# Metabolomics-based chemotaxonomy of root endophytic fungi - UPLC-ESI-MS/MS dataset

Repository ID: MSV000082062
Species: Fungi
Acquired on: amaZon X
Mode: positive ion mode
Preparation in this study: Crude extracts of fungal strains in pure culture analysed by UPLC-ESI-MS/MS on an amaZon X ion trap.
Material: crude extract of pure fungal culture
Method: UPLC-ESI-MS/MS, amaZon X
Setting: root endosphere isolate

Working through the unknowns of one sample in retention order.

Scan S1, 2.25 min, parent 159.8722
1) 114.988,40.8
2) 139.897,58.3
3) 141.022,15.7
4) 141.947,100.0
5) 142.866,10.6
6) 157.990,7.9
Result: Likely inorganic or metal-containing ion. Estimated probability 0.65.

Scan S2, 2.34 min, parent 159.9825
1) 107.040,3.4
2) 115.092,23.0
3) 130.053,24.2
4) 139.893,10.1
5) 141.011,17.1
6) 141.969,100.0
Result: Tentative composition C2H7ClNO3S+.

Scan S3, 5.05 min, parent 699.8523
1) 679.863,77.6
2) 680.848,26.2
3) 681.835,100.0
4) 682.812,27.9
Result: Likely inorganic or metal-containing ion. Estimated probability 0.80.

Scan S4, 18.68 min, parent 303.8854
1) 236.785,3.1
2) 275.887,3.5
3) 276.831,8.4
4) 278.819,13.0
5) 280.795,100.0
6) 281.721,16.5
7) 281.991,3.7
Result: Likely inorganic or metal-containing ion. Estimated probability 0.65.
